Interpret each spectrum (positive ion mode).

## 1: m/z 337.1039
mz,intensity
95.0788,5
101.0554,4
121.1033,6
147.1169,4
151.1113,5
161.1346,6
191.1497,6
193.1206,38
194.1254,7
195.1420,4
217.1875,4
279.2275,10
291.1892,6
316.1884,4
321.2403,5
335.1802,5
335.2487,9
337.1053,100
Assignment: By mass alone: 147.1169 C11H15+. Formula: undetermined. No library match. Observed at 7.0 min.

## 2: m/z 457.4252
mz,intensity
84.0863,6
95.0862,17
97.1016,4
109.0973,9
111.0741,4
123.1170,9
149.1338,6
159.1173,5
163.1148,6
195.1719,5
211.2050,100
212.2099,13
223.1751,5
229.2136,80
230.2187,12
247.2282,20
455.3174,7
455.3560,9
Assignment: Ion formula probably C28H57O4+. This scan alone may not settle the call. Confidence 0.82. Observed at 7.0 min.
Fragment ions: 247.2282: C14H31O3+ | 211.2050: C14H27O+ | 159.1173: C12H15+ | 123.1170: C9H15+ | 97.1016: C7H13+ | 95.0862: C7H11+

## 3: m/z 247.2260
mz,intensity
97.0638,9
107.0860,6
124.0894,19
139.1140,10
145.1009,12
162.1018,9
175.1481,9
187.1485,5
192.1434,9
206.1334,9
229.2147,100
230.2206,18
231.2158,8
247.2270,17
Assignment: Ion formula probably C14H31O3+. This scan alone may not settle the call. Confidence 0.87. Observed at 7.0 min.
Fragment ions: 247.2270: precursor | 229.2147: C14H29O2+ (H2O lost) | 107.0860: C8H11+ | 97.0638: C6H9O+

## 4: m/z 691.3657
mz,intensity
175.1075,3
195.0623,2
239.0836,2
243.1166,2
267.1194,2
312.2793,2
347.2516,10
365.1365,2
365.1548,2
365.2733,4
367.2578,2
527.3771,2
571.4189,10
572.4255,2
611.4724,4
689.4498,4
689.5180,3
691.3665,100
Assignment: Ion formula probably C35H56NaO12+. This scan alone may not settle the call. Observed at 7.1 min.

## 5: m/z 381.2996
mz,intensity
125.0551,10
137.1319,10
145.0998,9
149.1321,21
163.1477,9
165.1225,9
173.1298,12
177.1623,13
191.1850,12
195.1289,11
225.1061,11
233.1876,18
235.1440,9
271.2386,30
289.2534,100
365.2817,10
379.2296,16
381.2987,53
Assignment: Ion formula probably C23H41O4+. Confidence 0.82. Observed at 7.0 min.
Fragment ions: 381.2987: precursor | 289.2534: C20H33O+ (C3H8O3 lost) | 177.1623: C13H21+ | 163.1477: C12H19+ | 149.1321: C11H17+ | 145.0998: C11H13+ | 137.1319: C10H17+

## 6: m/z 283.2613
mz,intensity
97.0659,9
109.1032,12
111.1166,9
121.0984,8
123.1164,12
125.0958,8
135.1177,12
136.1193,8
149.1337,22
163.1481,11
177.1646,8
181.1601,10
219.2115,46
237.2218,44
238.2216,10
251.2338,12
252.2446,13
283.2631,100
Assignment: Ion C18H35O2+, likely [M+H]+ of C18H34O2; structure open. Likely class: Fatty Acyls. Confidence 0.83. Observed at 7.1 min.
Fragment ions: 283.2631: precursor | 237.2218: C16H29O+ (C2H6O lost) | 219.2115: C16H27+ (C2H8O2 lost) | 135.1177: C10H15+ | 125.0958: C8H13O+ | 123.1164: C9H15+ | 111.1166: C8H15+ | 97.0659: C6H9O+

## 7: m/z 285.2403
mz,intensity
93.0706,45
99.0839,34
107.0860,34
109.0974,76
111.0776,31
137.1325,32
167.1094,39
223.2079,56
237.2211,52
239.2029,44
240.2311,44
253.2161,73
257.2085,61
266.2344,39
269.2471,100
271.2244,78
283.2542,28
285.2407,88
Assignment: Composition C17H33O3+; not identified further. This scan alone may not settle the call. Some main peaks are unassigned, so the spectrum may be mixed. Observed at 6.9 min.

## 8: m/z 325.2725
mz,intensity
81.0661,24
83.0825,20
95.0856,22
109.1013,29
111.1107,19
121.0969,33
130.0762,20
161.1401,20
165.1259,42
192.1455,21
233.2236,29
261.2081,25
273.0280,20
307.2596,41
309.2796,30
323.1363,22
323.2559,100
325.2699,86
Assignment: By mass alone: 161.1401 C6H17N4O+, 109.1013 C8H13+, 95.0856 C7H11+. Formula: undetermined. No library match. Observed at 7.1 min.

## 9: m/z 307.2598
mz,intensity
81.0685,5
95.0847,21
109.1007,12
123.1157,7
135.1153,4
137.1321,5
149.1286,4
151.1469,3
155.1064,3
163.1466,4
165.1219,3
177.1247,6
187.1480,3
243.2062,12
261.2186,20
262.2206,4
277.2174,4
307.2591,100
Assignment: Losses from the precursor: C2H6O to 261.2186. By mass alone: 165.1219 C6H17N2O3+. Formula: undetermined. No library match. Observed at 7.1 min.

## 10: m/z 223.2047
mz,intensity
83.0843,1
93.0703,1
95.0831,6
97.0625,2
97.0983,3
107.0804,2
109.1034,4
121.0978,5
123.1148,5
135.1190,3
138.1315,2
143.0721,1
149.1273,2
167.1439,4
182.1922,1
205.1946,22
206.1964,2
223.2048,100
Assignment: Composition C15H27O+; not identified further. This scan alone may not settle the call. Observed at 6.9 min.

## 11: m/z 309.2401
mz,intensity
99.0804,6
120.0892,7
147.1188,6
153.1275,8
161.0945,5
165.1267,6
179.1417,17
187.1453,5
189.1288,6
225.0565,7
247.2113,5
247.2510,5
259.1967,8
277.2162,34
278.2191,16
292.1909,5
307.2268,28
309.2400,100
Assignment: Ion formula probably C19H33O3+. Observed at 7.0 min.

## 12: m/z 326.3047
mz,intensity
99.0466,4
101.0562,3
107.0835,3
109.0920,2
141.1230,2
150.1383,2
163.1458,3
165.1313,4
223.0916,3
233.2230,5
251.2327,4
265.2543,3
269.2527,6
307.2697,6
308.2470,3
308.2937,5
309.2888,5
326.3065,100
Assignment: Composition C20H40NO2+; not identified further. Observed at 6.9 min.

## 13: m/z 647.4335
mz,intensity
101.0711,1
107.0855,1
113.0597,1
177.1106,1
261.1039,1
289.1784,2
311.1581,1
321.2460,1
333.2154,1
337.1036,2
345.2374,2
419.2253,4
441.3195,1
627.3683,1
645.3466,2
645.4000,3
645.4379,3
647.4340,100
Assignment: Composition C32H64NaO11+; not identified further. This ion alone may not settle the call. Observed at 7.0 min.

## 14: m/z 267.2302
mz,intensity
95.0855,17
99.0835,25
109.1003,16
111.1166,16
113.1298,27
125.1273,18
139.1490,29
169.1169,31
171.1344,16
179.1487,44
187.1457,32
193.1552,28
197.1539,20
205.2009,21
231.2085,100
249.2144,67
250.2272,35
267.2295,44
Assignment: Ion C17H31O2+, likely [M+H]+ of C17H30O2; structure open. Observed at 7.1 min.

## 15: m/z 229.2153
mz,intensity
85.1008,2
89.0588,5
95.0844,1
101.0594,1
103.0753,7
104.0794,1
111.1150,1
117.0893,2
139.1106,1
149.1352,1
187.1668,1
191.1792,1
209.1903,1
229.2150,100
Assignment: Probably FA 14:0, C14H28O2, as [M+H]+. Confidence 0.76. Observed at 7.0 min.
Fragment ions: 229.2150: precursor | 103.0753: C5H11O2+ | 101.0594: C5H9O2+ | 95.0844: C7H11+ | 85.1008: C6H13+

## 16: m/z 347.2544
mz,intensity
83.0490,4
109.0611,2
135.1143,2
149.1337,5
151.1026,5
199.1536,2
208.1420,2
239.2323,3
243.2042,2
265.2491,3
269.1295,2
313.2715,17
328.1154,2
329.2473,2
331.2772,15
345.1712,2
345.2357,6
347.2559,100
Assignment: Ion formula probably C20H36NaO3+. This ion alone may not settle the call. Observed at 7.2 min.

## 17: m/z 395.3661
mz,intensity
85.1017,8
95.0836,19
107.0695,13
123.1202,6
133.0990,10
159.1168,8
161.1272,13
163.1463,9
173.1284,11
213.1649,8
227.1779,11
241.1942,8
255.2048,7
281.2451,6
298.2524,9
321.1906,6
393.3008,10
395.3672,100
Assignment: Ion formula probably C29H47+. Observed at 7.2 min.

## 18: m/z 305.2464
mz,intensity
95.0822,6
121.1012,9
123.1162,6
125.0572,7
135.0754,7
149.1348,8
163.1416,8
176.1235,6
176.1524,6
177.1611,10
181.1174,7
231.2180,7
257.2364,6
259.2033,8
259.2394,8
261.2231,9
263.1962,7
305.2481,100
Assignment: Composition C20H33O2+; not identified further. Observed at 6.9 min.

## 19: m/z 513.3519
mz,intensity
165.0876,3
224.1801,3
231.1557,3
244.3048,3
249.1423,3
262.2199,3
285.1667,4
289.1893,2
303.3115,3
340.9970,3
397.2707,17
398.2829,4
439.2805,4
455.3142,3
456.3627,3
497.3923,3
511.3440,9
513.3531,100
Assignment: Ion formula probably C30H50NaO5+. This scan alone may not settle the call. Observed at 7.1 min.

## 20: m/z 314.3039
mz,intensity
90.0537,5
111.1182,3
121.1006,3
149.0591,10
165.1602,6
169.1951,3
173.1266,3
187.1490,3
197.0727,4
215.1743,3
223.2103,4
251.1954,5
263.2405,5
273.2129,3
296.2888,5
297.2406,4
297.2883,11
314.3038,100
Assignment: Ion formula probably C19H40NO2+. Observed at 7.0 min.

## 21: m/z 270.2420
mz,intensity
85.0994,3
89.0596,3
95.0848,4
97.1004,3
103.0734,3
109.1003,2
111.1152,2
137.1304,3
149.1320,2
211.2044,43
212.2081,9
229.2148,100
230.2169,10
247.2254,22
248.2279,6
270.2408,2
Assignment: Ion formula probably C16H32NO2+. Confidence 0.84. Observed at 7.0 min.
Fragment ions: 270.2408: precursor | 229.2148: C14H29O2+ (C2H3N lost) | 211.2044: C14H27O+ (C2H5NO lost) | 95.0848: C7H11+

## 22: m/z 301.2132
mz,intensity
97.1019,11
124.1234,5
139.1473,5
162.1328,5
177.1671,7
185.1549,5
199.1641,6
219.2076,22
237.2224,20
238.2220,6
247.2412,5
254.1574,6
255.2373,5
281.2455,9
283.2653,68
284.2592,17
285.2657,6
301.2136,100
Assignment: Composition C18H30NaO2+; not identified further. This ion alone may not settle the call. Observed at 7.0 min.

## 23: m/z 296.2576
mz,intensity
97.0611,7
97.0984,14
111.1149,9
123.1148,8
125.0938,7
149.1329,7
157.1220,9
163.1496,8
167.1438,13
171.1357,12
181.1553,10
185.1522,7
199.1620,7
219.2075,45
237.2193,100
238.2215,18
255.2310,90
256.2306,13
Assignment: Ion formula probably C18H34NO2+. This scan alone may not settle the call. Confidence 0.88. Observed at 7.2 min.
Fragment ions: 255.2310: C16H31O2+ (C2H3N lost) | 237.2193: C16H29O+ (C2H5NO lost) | 185.1522: C11H21O2+ | 167.1438: C11H19O+ | 157.1220: C9H17O2+ | 149.1329: C11H17+

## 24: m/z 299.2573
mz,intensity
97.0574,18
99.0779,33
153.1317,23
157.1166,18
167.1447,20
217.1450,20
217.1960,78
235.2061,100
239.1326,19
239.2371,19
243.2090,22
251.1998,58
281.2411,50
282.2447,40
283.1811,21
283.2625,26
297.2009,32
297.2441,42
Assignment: Composition C18H35O3+; not identified further. Observed at 6.9 min.

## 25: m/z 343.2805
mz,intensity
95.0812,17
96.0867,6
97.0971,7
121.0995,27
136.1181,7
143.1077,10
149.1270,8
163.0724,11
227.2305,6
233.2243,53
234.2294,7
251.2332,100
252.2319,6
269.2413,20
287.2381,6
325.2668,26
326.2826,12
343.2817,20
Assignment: Composition C20H39O4+; not identified further. This scan alone may not settle the call. Some main peaks are unassigned, so the spectrum may be mixed. Observed at 7.1 min.

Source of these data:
Source: Homo sapiens
Acquired on: maXis
Preparation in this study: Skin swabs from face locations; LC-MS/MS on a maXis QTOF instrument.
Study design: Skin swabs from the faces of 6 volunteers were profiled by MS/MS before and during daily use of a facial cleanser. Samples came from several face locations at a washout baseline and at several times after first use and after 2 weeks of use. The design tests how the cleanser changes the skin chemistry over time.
Sample: time: day 1, 4 hours after first use; treatment: Colgate facial cleanser; material: facial skin swab
Data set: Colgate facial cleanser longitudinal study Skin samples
Keywords: Facial cleanser, skin, temporal
Repository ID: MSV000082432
